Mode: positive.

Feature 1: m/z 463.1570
strong (>30%): 463.1572 [precursor]
medium (5-30%): 205.0473 [C9H10NaO4+] 266.0758 [C11H15NaO6+•] 337.3464
weak (<5%): 337.3817 272.9844 [C7H6NaO10+] 275.1896 288.1264 53.9660
Annotation: Tentative composition C21H28NaO10+. (p = 0.74). It comes off at 3.6 min.

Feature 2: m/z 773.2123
strong (>30%): 303.0494 [C15H11O7+] 465.1019 [C21H21O12+]
medium (5-30%): 85.0287 [C4H5O2+] 71.0500 [C4H7O+]
Annotation: Ion C33H41O21+, likely [M+H]+ of C33H40O21; structure open. Likely class: Flavonoids. (p = 1.00). It comes off at 3.5 min.
Candidates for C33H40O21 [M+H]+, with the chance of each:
- CC1OC(OC2C(Oc3c(-c4ccc(O)c(O)c4)oc4cc(OC5OC(CO)C(O)C(O)C5O)cc(O)c4c3=O)OC(CO)C(O)C2O)C(O)C(O)C1O, p=0.08
- CC1OC(OCC2OC(Oc3c(-c4ccc(O)cc4)oc4cc(O)c(OC5OC(CO)C(O)C(O)C5O)c(O)c4c3=O)C(O)C(O)C2O)C(O)C(O)C1O, p=0.04
- CC1OC(OCC2OC(Oc3cc(O)c4c(=O)c(OC5OC(CO)C(O)C(O)C5O)c(-c5ccc(O)c(O)c5)oc4c3)C(O)C(O)C2O)C(O)C(O)C1O, p=0.03
- none of these, p=0.85

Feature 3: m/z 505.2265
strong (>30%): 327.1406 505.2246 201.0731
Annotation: Candidate ion formulas, none certain: C27H37O7S+, score 0.09. It comes off at 4.0 min.

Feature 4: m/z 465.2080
strong (>30%): 303.1546 [C13H23N2O6+] 465.2077 [precursor]
medium (5-30%): 235.1072 [C12H15N2O3+] 98.0603 [C5H8NO+] 116.0707 [C5H10NO2+]
weak (<5%): 303.1885 303.1201 [C12H19N2O7+] 250.1070 [C13H16NO4+] 285.1433 [C13H21N2O5+]
Annotation: Tentatively COC1=C(NC(CCC(N)=O)COC2OC(CO)C(O)C(O)C2O)CC(O)(CO)CC1=O or a related isomer (C19H32N2O11, [M+H]+). (p = 0.51). It comes off at 1.8 min.
Candidates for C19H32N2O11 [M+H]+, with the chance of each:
- COC1=C(NC(CCC(N)=O)COC2OC(CO)C(O)C(O)C2O)CC(O)(CO)CC1=O, p=0.38
- COC1=C(NC(CCC(N)=O)COC2C(CO)OC(O)C(O)C2O)CC(O)(CO)CC1=O, p=0.18
- COC1=C(NC(CO)CCC(N)=O)CC(CO)(OC2C(CO)OC(O)C(O)C2O)CC1=O, p=0.03
- none of these, p=0.41

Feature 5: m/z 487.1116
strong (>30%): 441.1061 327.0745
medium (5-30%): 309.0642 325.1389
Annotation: Reads as metal adduct ion. (p = 0.55). It comes off at 3.7 min.

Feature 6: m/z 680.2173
strong (>30%): 372.1071 [C19H18NO7+]
medium (5-30%): 355.0805 [C19H15O7+] 680.2166 [precursor] 534.1593 [C25H28NO12+] 85.0288 [C4H5O2+]
weak (<5%): 71.0497 [C4H7O+]
Annotation: Ion C31H38NO16+, likely [M+H]+ of C31H37NO16; structure open. Likely class: Flavonoids. (p = 0.89). It comes off at 3.8 min.
Candidates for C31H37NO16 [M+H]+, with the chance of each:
- CC1OC(OC2C(Oc3c(-c4ccc(O)c(O)c4)oc4c(C5CCCN5)c(O)cc(O)c4c3=O)OC(CO)C(O)C2O)C(O)C(O)C1O (in silico), p=0.15
- CC1OC(OCC2OC(Oc3c(-c4ccc(O)c(O)c4)oc4c(C5CCCN5)c(O)cc(O)c4c3=O)C(O)C(O)C2O)C(O)C(O)C1O (in silico), p=0.07
- none of these, p=0.78

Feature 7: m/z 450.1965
strong (>30%): 85.0288 [C4H5O2+] 145.0494 [C6H9O4+] 121.0648 [C8H9O+] 133.0495 [C5H9O4+] 97.0287 [C5H5O2+] 73.0290 [C3H5O2+] 115.0390 [C5H7O3+] 127.0388 [C6H7O3+] 217.0864 [C13H13O3+] 163.0599 [C6H11O5+] 205.0858 [C12H13O3+]
medium (5-30%): 187.0750 [C12H11O2+] 259.0812 [C11H15O7+] 235.0954 241.0701 [C11H13O6+] 229.0851 [C14H13O3+] 69.0341 [C4H5O+] 175.0753 [C11H11O2+]
Annotation: Tentatively OCC1OC(OCCc2ccc(O)cc2)C(OC2OCC(O)C(O)C2O)C(O)C1O or a related isomer (C19H28O11, [M+NH4]+). Likely class: Organooxygen compounds. (p = 0.52). It comes off at 3.3 min.
Candidates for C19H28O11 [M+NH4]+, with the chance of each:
- OCC1OC(OCCc2ccc(O)cc2)C(OC2OCC(O)C(O)C2O)C(O)C1O, p=0.29
- OCCc1ccc(OC2OC(COC3OCC(O)C(O)C3O)C(O)C(O)C2O)cc1, p=0.09
- Oc1ccc(CCOC2OC(COC3OCC(O)C(O)C3O)C(O)C(O)C2O)cc1, p=0.08
- Darendoside A, OCC1OC(OCCc2ccc(O)cc2)C(OC2OCC(O)(CO)C2O)C(O)C1O, p=0.03
- none of these, p=0.51

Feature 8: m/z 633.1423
strong (>30%): 633.1419 [precursor]
medium (5-30%): 325.0314 [C15H10NaO7+] 331.0988 [C12H20NaO9+] 337.3919
weak (<5%): 227.9146 65.0179 67.0787
Annotation: Tentatively RUTIN, CC1OC(OCC2OC(Oc3c(-c4ccc(O)c(O)c4)oc4cc(O)cc(O)c4c3=O)C(O)C(O)C2O)C(O)C(O)C1O or a related isomer (C27H30O16, [M+Na]+). Likely class: Flavonoids. (p = 0.52). It comes off at 2.0 min.
Candidates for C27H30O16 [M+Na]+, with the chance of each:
- RUTIN, CC1OC(OCC2OC(Oc3c(-c4ccc(O)c(O)c4)oc4cc(O)cc(O)c4c3=O)C(O)C(O)C2O)C(O)C(O)C1O, p=0.52
- CC1OC(OCC2OC(Oc3cc(O)cc4oc(-c5ccc(O)c(O)c5)c(O)c(=O)c34)C(O)C(O)C2O)C(O)C(O)C1O, p=0.07
- CC1OC(OCC(O)C2OC(Oc3c(-c4ccc(O)c(O)c4)oc4cc(O)cc(O)c4c3=O)C(O)C2O)C(O)C(O)C1O, p=0.07
- CC1OC(OCC2OC(Oc3c(-c4cccc(O)c4O)oc4cc(O)cc(O)c4c3=O)C(O)C(O)C2O)C(O)C(O)C1O, p=0.04
- none of these, p=0.30

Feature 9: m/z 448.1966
strong (>30%): 448.1959 [precursor] 121.0285 [C7H5O2+] 166.1224 [C10H16NO+] 121.0648 [C8H9O+]
medium (5-30%): 265.0699 [C13H13O6+] 139.0390 [C7H7O3+] 283.0796
weak (<5%): 127.0389 [C6H7O3+]
Annotation: Tentatively COc1cc2c(cc1O)C(Cc1ccc(OC3OC(CO)C(O)C(O)C3O)cc1)NCC2 or a related isomer (C23H29NO8, [M+H]+). Likely class: Isoquinolines and derivatives. This scan alone may not settle the call. (p = 0.52). It comes off at 3.7 min.

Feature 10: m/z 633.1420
strong (>30%): 633.1417 [precursor]
medium (5-30%): 325.0314 [C15H10NaO7+] 331.0984 [C21H15O4+]
weak (<5%): 337.3511 339.3297 410.9625 400.1093 72.9093
Annotation: Ion C27H30NaO16+, likely [M+Na]+ of C27H30O16; structure open. (p = 0.80). It comes off at 3.3 min.
Candidates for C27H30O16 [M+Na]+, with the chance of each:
- CC1OC(OCC(O)C2OC(Oc3c(-c4ccc(O)c(O)c4)oc4cc(O)cc(O)c4c3=O)C(O)C2O)C(O)C(O)C1O, p=0.34
- CC1OC(OCC2OC(Oc3cc(O)cc4oc(-c5ccc(O)c(O)c5)c(O)c(=O)c34)C(O)C(O)C2O)C(O)C(O)C1O, p=0.14
- CC1OC(OC2C(O)C(CO)OC(Oc3cc(O)c4c(=O)c(O)c(-c5ccc(O)c(O)c5)oc4c3)C2O)C(O)C(O)C1O, p=0.08
- none of these, p=0.44

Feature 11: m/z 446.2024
strong (>30%): 282.1332 [C14H20NO5+]
medium (5-30%): 428.1919 [C20H30NO9+ (H2O lost)] 264.1232 [C14H18NO4+] 85.0288 [C4H5O2+] 300.1447 [C14H22NO6+] 71.0497 [C4H7O+] 446.2029 [precursor] 121.0652 [C8H9O+] 410.1789 152.0567 129.0548 [C6H9O3+]
Annotation: Tentative composition C20H32NO10+. This ion alone may not settle the call. (p = 0.68). It comes off at 1.9 min.

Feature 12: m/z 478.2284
strong (>30%): 149.0959 [C10H13O+] 131.0854 [C10H11+]
medium (5-30%): 85.0288 [C4H5O2+] 133.0495 [C5H9O4+] 97.0287 [C5H5O2+] 145.0492 [C6H9O4+] 245.1165 [C15H17O3+] 73.0290 [C3H5O2+] 115.0390 [C5H7O3+] 91.0546 [C7H7+] 127.0390 [C6H7O3+] 478.2350 163.0599 [C6H11O5+] 69.0341 [C4H5O+] 241.0699 [C11H13O6+] 259.0810 [C11H15O7+] 223.0598 [C11H11O5+]
Annotation: Tentatively CC(CCc1ccc(O)cc1)OC1OC(COC2OCC(O)(CO)C2O)C(O)C(O)C1O or a related isomer (C21H32O11, [M+NH4]+). (p = 0.52). It comes off at 4.1 min.

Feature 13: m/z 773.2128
strong (>30%): 303.0494 [C15H11O7+] 465.1020 [C21H21O12+]
medium (5-30%): 85.0288 [C4H5O2+] 71.0497 [C4H7O+]
weak (<5%): 127.0390 [C6H7O3+] 145.0489 [C6H9O4+]
Annotation: Ion C33H41O21+, likely [M+H]+ of C33H40O21; structure open. Likely class: Flavonoids. (p = 1.00). It comes off at 4.0 min.
Candidates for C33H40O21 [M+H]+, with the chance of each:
- CC1OC(OC2C(Oc3c(-c4ccc(O)c(O)c4)oc4cc(OC5OC(CO)C(O)C(O)C5O)cc(O)c4c3=O)OC(CO)C(O)C2O)C(O)C(O)C1O, p=0.08
- CC1OC(OCC2OC(Oc3c(-c4ccc(O)cc4)oc4cc(O)c(OC5OC(CO)C(O)C(O)C5O)c(O)c4c3=O)C(O)C(O)C2O)C(O)C(O)C1O, p=0.04
- CC1OC(OCC2OC(Oc3cc(O)c4c(=O)c(OC5OC(CO)C(O)C(O)C5O)c(-c5ccc(O)c(O)c5)oc4c3)C(O)C(O)C2O)C(O)C(O)C1O, p=0.03
- none of these, p=0.85

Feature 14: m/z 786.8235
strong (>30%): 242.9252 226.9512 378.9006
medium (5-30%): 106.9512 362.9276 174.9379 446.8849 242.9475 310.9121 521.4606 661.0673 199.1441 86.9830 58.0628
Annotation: Likely salt cluster ion: C11H7O18F6Na9K+. (p = 0.91). It comes off at 1.8 min.

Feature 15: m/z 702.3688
strong (>30%): 97.0651 [C6H9O+] 268.1537 [C14H22NO4+]
medium (5-30%): 250.1434 [C14H20NO3+] 113.0599 [C6H9O2+] 95.0495 [C6H7O+] 85.0290 [C4H5O2+] 131.0705 [C6H11O3+] 69.0341 [C4H5O+] 121.0649 [C8H9O+] 145.0854 [C7H13O3+] 129.0547 [C6H9O3+] 206.1181 [C12H16NO2+] 337.3572 224.1288 [C12H18NO3+] 702.3644 [precursor]
weak (<5%): 268.1806 147.0645 [C6H11O4+]
Annotation: Tentative composition C34H56NO14+. (p = 0.67). It comes off at 4.2 min.

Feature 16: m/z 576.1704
strong (>30%): 70.0657 [C4H8N+] 274.1279 [C12H20NO6+] 576.1705 [precursor]
medium (5-30%): 303.0494 [C15H11O7+] 130.0862 [C6H12NO2+] 256.1174 [C12H18NO5+] 128.0705 [C6H10NO2+] 127.0389 [C6H7O3+] 145.0495 [C6H9O4+] 109.0287 [C6H5O2+] 97.0287 [C5H5O2+] 187.0598 [C8H11O5+] 85.0289 [C4H5O2+] 238.1067 [C12H16NO4+] 163.0602 [C6H11O5+] 112.0757 [C6H10NO+]
weak (<5%): 110.0602 [C6H8NO+] 133.0494 [C5H9O4+]
Annotation: Tentative composition C27H30NO13+. Likely class: Flavonoids. (p = 0.89). It comes off at 4.1 min.

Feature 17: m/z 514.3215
strong (>30%): 97.0651 [C6H9O+] 145.0857 [C7H13O3+] 113.0598 [C6H9O2+] 95.0493 [C6H7O+]
medium (5-30%): 69.0341 [C4H5O+] 121.0286 [C7H5O2+] 111.0442 [C6H7O2+] 85.0289 [C4H5O2+] 179.0696 [C10H11O3+] 129.0909 [C7H13O2+] 265.0694 165.1119 [C7H17O4+] 273.1340 [C13H21O6+]
weak (<5%): 129.0551 [C6H9O3+] 79.0550 [C6H7+] 127.0751 [C7H11O2+] 234.1566 231.7444
Annotation: Tentative composition C23H48NO11+. (p = 0.51). It comes off at 3.8 min.

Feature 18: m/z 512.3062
strong (>30%): 113.0598 [C6H9O2+] 145.0857 [C7H13O3+] 95.0495 [C6H7O+] 97.0651 [C6H9O+] 69.0340 [C4H5O+]
medium (5-30%): 85.0289 [C4H5O2+] 111.0443 [C6H7O2+] 99.0444 [C5H7O2+] 190.1442 [C9H20NO3+] 129.0545 [C6H9O3+] 161.0807 [C7H13O4+] 85.0653 [C5H9O+] 143.0703 [C7H11O3+] 127.0753 [C7H11O2+]
weak (<5%): 255.1215 211.0964 [C11H15O4+] 187.0969 [C9H15O4+] 223.0957 [C12H15O4+]
Annotation: Ion C23H46NO11+, likely [M+NH4]+ of C23H42O11; structure open. Likely class: Organooxygen compounds. (p = 0.86). It comes off at 3.9 min.

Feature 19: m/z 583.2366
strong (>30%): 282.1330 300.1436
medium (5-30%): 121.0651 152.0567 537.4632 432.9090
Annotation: Tentative composition C26H40NaO13+. This scan alone may not settle the call. It comes off at 1.9 min.

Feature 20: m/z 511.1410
strong (>30%): 511.1411 [precursor] 317.0841 [C11H18NaO9+]
medium (5-30%): 465.1642 92.6913 229.6640 92.3991
weak (<5%): 184.5629 88.4701
Annotation: Tentative composition C21H28NaO13+. This scan alone may not settle the call. (p = 0.88). It comes off at 3.8 min.
Candidates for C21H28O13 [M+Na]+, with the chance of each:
- COc1cc(C=CC(=O)OC2OC(COC3OCC(O)C(O)C3O)C(O)C(O)C2O)ccc1O, p=0.08
- COc1cc(C=CC(=O)O)ccc1OC1OC(CO)C(O)C(O)C1OC1OCC(O)(CO)C1O, p=0.04
- none of these, p=0.88

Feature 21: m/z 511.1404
strong (>30%): 511.1414 [precursor] 317.0837 [C11H18NaO9+]
medium (5-30%): 465.1635
Annotation: Tentative composition C21H28NaO13+. This scan alone may not settle the call. (p = 0.86). It comes off at 3.7 min.
Candidates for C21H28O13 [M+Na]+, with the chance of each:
- COc1cc(C=CC(=O)OC2OC(COC3OCC(O)C(O)C3O)C(O)C(O)C2O)ccc1O, p=0.08
- COc1cc(C=CC(=O)O)ccc1OC1OC(CO)C(O)C(O)C1OC1OCC(O)(CO)C1O, p=0.04
- none of these, p=0.88

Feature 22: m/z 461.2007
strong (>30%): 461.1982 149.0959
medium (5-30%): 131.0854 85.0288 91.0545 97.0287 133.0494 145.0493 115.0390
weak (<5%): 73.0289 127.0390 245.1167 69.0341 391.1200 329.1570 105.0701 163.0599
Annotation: Candidate ion formulas, none certain: C21H33O11+, score 0.84. The first would be C21H32O11 as [M+H]+. Assuming C21H33O11+: fragment formulas: 245.1167 C15H17O3+, 163.0599 C6H11O5+, 149.0959 C10H13O+, 145.0493 C6H9O4+, 133.0494 C5H9O4+, 131.0854 C10H11+, 127.0390 C6H7O3+, 115.0390 C5H7O3+, 105.0701 C8H9+, 97.0287 C5H5O2+, 91.0545 C7H7+, 85.0288 C4H5O2+, 73.0289 C3H5O2+, 69.0341 C4H5O+. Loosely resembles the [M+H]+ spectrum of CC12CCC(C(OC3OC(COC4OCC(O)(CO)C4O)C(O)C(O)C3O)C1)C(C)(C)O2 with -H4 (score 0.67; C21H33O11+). It comes off at 4.1 min.

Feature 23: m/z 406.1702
strong (>30%): 73.0290 [C3H5O2+] 145.0493 [C6H9O4+] 133.0494 [C5H9O4+] 85.0288 [C4H5O2+] 115.0390 [C5H7O3+] 97.0287 [C5H5O2+] 127.0389 [C6H7O3+]
medium (5-30%): 163.0598 [C6H11O5+] 241.0702 [C11H13O6+] 150.0759 [C5H12NO4+] 69.0341 [C4H5O+] 61.0291 [C2H5O2+] 259.0808 [C11H15O7+] 57.0342 [C3H5O+] 223.0600 [C11H11O5+] 180.0866 [C6H14NO5+] 91.0394 [C3H7O3+]
weak (<5%): 87.0445 [C4H7O2+]
Annotation: Tentatively OC1COC(OCC2OC(Oc3ccccc3)C(O)C(O)C2O)C(O)C1O or a related isomer (C17H24O10, [M+NH4]+). (p = 0.53). It comes off at 3.4 min.
Candidates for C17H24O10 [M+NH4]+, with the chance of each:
- OC1COC(OCC2OC(Oc3ccccc3)C(O)C(O)C2O)C(O)C1O, p=0.53
- OCC1OC(Oc2ccccc2)C(O)C(O)C1OC1OCC(O)C(O)C1O, p=0.08
- OCC1OC(OCC2OC(Oc3ccccc3)C(O)C(O)C2O)C(O)C1O, p=0.06
- none of these, p=0.33

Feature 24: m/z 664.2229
strong (>30%): 356.1121 [C19H18NO6+] 664.2209 [precursor] 339.0862 [C19H15O6+]
medium (5-30%): 518.1644 [C25H28NO11+] 85.0288 [C4H5O2+]
weak (<5%): 121.0283 [C7H5O2+]
Annotation: Ion C31H38NO15+, likely [M+H]+ of C31H37NO15; structure open. Likely class: Flavonoids. (p = 0.86). It comes off at 3.8 min.

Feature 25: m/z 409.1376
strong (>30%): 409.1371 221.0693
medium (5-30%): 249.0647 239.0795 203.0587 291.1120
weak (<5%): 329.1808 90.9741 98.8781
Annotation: Candidate ion formulas, none certain: C15H26N2O9P+, score 0.12. It comes off at 2.9 min.

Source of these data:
Species: Stapelia
MS platform: Orbitrap Fusion
Study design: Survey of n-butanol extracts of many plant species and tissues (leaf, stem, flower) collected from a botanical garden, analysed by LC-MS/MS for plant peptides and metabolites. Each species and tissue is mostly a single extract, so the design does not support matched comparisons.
Setting: botanical garden, adult live plants
Material: flower
Study: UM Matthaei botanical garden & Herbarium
